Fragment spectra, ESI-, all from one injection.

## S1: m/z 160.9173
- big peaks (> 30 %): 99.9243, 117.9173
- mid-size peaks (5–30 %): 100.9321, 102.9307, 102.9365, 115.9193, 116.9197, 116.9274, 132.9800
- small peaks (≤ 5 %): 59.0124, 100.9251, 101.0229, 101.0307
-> Reads as inorganic or metal-containing ion. Estimated probability 0.80. The spectrum may be mixed. Eluted at 25.7 min. Collision energy 21.5.

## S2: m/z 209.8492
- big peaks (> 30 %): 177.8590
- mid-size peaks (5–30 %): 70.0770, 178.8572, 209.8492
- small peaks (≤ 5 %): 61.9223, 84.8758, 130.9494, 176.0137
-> Reads as inorganic or metal-containing ion. Estimated probability 0.80. Eluted at 25.7 min. Collision energy 21.5.

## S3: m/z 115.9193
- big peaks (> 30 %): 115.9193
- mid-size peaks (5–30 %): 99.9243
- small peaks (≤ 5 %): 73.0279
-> Reads as inorganic or metal-containing ion. A better scan would help confirm this. Estimated probability 0.78. Eluted at 25.7 min. Collision energy 21.5.

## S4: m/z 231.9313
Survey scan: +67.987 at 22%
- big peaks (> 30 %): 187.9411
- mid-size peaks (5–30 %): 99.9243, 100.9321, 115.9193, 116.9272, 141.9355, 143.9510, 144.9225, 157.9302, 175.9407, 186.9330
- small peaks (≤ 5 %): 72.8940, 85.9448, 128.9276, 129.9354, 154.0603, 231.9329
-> Reads as inorganic or metal-containing ion. Estimated probability 0.80. Eluted at 25.7 min. Collision energy 21.5.

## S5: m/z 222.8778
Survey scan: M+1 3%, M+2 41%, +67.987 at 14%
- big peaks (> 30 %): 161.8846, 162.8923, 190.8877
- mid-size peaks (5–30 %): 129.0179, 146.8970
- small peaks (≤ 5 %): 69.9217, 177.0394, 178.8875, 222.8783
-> Reads as inorganic or metal-containing ion. Estimated probability 0.80. Eluted at 25.7 min. Collision energy 21.5.

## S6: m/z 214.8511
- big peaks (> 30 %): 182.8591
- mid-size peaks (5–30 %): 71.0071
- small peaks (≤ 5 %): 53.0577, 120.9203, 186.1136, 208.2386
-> Reads as inorganic or metal-containing ion. A better scan would help confirm this. Estimated probability 0.78. The spectrum may be mixed. Eluted at 25.7 min. Collision energy 21.5.

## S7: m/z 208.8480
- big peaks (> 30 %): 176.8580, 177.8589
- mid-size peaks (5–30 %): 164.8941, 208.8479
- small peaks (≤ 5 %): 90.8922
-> Reads as inorganic or metal-containing ion. Estimated probability 0.80. Eluted at 25.7 min. Collision energy 21.5.

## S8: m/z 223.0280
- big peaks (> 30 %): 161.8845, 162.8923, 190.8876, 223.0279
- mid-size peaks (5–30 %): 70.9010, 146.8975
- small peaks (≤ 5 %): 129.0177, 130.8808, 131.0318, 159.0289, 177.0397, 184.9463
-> Reads as inorganic or metal-containing ion. Estimated probability 0.80. The spectrum may be mixed. Eluted at 25.7 min. Collision energy 21.5.

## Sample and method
Source: Solanum lycopersicum
MS platform: Thermo Q Exactive Plus Orbitrap
Study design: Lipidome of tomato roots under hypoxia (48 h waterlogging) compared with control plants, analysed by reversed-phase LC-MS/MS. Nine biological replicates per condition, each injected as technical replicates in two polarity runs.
Treatment: hypoxia (48 h waterlogging)
Method: C30 reversed phase, negative mode
Extract: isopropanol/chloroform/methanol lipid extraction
Material: roots
Strain: Moneymaker
Dataset: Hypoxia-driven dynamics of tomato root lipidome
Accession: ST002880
